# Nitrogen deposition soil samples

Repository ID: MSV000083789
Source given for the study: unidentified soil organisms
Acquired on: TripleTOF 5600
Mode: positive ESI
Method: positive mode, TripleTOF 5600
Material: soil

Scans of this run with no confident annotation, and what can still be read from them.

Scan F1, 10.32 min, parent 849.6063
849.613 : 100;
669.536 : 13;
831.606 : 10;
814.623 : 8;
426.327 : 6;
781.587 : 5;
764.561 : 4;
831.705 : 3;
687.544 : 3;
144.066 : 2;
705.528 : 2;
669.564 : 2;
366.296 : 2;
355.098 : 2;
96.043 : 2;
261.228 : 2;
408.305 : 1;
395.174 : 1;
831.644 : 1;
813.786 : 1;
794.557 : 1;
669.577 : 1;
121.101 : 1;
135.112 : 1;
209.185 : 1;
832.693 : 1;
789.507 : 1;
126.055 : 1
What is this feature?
Low-mass fragments fit 144.066 C6H10NO3+, 135.112 C5H15N2O2+, 121.101 C9H13+.

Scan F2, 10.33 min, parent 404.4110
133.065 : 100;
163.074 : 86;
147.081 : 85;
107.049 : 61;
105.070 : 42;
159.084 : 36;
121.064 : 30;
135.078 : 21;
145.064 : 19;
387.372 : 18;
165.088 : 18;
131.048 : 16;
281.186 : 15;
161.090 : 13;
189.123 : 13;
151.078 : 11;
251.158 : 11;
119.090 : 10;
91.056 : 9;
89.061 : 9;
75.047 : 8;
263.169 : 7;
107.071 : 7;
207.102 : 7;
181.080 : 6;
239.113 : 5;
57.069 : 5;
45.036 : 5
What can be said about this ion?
Low-mass fragments fit 105.070 C8H9+, 89.061 C4H9O2+, 57.069 C4H9+.

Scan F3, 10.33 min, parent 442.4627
71.086 : 100 C5H11+;
407.423 : 96 C28H55O+ (loss of H2O + NH3);
81.070 : 75 C6H9+;
85.102 : 66 C6H13+;
389.418 : 63 C28H53+ (loss of 2 H2O + NH3);
57.075 : 59;
95.090 : 38;
121.066 : 26;
245.229 : 25;
155.073 : 20;
123.116 : 13 C9H15+;
67.058 : 13;
109.066 : 8;
95.086 : 8 C7H11+;
41.042 : 5
Which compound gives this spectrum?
Best ion formula, uncertain: C28H60NO2+. Class: Fatty Acyls. (p = 0.65).
Structure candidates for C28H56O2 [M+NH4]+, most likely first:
octacosanoate, CCCCCCCCCCCCCCCCCCCCCCCCCCCC(=O)O: 0.46
something else: 0.54

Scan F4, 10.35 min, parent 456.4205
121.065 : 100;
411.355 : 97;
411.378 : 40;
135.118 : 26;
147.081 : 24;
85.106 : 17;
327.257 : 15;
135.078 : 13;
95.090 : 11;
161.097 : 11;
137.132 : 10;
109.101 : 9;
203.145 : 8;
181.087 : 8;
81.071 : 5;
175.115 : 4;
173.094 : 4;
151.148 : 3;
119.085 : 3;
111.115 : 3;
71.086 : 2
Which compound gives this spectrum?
Composition C31H54NO+; not identified further.

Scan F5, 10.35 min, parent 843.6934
433.341 : 100 C29H46NaO+;
411.370 : 6;
121.064 : 3;
123.117 : 2;
147.082 : 1;
229.158 : 1;
723.599 : 1;
289.295 : 1
What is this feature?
Best ion formula, uncertain: C58H92NaO2+. This ion alone may not settle the call. (p = 0.79)

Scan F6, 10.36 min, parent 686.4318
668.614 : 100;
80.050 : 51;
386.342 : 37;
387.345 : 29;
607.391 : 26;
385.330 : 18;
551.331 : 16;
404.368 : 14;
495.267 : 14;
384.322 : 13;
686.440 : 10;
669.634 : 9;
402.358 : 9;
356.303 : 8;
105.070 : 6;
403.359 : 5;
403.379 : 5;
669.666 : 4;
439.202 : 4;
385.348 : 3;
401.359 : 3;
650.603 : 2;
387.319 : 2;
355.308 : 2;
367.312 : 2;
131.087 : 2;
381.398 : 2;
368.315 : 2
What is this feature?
Low-mass fragments fit 105.070 C8H9+, 80.050 C5H6N+.

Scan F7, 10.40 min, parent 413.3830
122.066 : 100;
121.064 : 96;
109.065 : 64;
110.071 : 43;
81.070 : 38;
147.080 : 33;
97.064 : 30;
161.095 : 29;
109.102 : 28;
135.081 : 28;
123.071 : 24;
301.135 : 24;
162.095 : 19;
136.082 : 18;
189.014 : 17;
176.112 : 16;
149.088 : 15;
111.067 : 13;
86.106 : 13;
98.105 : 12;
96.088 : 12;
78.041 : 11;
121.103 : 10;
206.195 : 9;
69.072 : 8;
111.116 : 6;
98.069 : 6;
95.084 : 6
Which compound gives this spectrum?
Low-mass fragments fit 111.116 C8H15+, 109.102 C8H13+, 81.070 C6H9+.

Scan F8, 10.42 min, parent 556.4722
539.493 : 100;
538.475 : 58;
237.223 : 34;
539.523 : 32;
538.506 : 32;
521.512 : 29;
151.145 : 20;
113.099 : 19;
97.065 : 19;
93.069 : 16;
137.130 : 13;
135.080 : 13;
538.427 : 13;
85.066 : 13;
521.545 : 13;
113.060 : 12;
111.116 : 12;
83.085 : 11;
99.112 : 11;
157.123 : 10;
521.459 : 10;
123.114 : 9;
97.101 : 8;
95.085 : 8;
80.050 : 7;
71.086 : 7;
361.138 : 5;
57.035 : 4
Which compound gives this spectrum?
Low-mass fragments fit 111.116 C8H15+, 97.101 C7H13+, 85.066 C5H9O+, 83.085 C6H11+, 80.050 C5H6N+, 71.086 C5H11+.

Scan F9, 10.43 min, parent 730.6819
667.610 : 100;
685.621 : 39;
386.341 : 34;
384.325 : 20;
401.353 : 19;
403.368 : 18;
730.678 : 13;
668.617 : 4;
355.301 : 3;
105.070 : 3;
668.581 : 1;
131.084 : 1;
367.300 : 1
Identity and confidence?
Neutral losses: C2H7N to 685.621. Formula candidates: C44H93NO4P+ 0.10; C46H88N3O3+ 0.09.

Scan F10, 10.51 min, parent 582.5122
564.496 : 100 C35H66NO4+ (loss of H2O);
546.492 : 71 C35H64NO3+ (loss of 2 H2O);
259.242 : 57 C19H31+;
276.274 : 55;
276.257 : 35;
582.513 : 35 C35H68NO5+ (precursor);
288.257 : 31;
546.540 : 25;
95.087 : 22 C7H11+;
137.132 : 20 C10H17+;
565.535 : 19;
547.549 : 18;
151.106 : 16;
292.299 : 13 C20H38N+;
288.240 : 13;
277.249 : 13;
564.527 : 12;
161.134 : 10 C12H17+;
69.071 : 9 C5H9+;
121.105 : 9;
547.496 : 6;
291.247 : 4;
71.091 : 4;
98.058 : 3;
97.104 : 3;
79.060 : 2
Annotation?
Best ion formula, uncertain: C35H68NO5+. (p = 0.58)

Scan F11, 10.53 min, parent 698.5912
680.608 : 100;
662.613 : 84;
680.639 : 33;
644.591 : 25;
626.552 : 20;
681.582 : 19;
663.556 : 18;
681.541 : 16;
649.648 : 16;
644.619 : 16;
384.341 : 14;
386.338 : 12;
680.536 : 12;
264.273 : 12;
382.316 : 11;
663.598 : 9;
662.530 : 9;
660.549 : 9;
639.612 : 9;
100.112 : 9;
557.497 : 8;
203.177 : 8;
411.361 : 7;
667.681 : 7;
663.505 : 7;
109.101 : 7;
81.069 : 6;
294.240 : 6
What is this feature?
Neutral losses: H2O + NH3 to 663.556, HCl to 662.613. Low-mass fragments fit 109.101 C8H13+, 100.112 C6H14N+.

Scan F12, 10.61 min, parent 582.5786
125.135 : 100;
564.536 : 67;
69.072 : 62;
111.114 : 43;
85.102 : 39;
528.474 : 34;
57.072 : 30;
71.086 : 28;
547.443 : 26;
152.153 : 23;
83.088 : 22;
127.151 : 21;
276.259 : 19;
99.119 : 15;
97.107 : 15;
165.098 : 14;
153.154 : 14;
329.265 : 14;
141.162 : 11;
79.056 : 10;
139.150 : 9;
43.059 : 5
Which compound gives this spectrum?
Best ion formula, uncertain: C37H76NO3+. Much of the strong signal is not assigned to this ion.

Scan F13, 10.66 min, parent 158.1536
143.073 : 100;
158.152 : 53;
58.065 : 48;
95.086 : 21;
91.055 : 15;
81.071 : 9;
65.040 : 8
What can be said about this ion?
Best ion formula, uncertain: C9H20NO+.

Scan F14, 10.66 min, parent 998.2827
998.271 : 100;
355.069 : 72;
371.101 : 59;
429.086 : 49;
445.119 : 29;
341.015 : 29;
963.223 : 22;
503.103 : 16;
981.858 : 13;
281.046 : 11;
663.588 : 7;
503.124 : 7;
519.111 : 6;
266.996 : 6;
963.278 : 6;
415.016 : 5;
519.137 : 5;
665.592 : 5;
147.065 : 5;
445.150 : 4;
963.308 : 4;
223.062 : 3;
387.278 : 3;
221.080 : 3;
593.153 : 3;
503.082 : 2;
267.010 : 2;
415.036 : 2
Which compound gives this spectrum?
Likely siloxane background ion. (p = 0.95)

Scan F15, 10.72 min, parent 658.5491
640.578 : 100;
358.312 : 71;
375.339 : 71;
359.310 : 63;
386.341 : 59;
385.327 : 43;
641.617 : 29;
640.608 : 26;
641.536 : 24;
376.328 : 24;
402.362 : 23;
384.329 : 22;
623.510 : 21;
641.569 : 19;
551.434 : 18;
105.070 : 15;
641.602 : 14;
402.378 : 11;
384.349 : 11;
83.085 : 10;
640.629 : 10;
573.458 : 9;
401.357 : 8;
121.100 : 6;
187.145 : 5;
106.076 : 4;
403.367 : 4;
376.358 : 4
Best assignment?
Neutral losses: H2O + NH3 to 623.510. Low-mass fragments fit 105.070 C8H9+, 83.085 C6H11+.

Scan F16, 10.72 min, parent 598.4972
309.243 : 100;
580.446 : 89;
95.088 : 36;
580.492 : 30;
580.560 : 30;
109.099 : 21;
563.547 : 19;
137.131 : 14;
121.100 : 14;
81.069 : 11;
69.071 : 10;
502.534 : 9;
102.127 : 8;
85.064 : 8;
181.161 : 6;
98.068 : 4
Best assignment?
Low-mass fragments fit 102.127 C6H16N+, 69.071 C5H9+.

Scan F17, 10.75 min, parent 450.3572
133.064 : 100 C9H9O+;
147.080 : 51 C10H11O+;
181.084 : 30;
107.050 : 28 C7H7O+;
121.063 : 18;
433.242 : 17;
119.087 : 17;
105.069 : 15 C8H9+;
283.263 : 15 C18H35O2+;
135.082 : 15 C9H11O+;
91.058 : 14;
223.129 : 8;
391.197 : 7;
165.089 : 6;
145.070 : 6;
163.075 : 5 C10H11O2+;
117.070 : 4;
60.082 : 4;
109.098 : 2;
105.076 : 2;
330.216 : 2;
111.043 : 1
Identity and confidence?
Best ion formula, uncertain: C27H48NO4+. (p = 0.53)

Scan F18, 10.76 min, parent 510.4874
264.267 : 100 C18H34N+;
492.474 : 40 C32H62NO2+ (loss of H2O);
236.236 : 32 C16H30N+;
474.471 : 30 C32H60NO+ (loss of 2 H2O);
254.246 : 16 C16H32NO+;
133.065 : 13 C9H9O+;
231.249 : 13;
224.245 : 13;
252.275 : 11;
82.064 : 11 C5H8N+;
230.239 : 11;
107.048 : 10;
145.059 : 8;
325.146 : 7;
252.266 : 6;
135.116 : 5 C10H15+;
191.172 : 5;
282.275 : 5;
226.216 : 4 C14H28NO+;
492.453 : 4;
208.201 : 4;
208.213 : 4;
163.072 : 4;
71.087 : 3;
121.062 : 3;
109.102 : 3;
135.079 : 2;
105.073 : 2
Best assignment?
Likely the lipid Cer 32:1;O2 (C32H63NO3, [M+H]+). (p = 0.75)

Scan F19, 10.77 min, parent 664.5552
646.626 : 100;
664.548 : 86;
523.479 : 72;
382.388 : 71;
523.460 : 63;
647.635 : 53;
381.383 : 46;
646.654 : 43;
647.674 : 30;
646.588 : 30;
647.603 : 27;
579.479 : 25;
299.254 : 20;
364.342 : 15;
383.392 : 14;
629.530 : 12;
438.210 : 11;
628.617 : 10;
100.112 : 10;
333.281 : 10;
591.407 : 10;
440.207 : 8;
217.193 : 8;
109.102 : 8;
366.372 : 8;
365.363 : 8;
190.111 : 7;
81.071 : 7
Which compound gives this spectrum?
Low-mass fragments fit 109.102 C8H13+, 100.112 C6H14N+, 81.071 C6H9+.
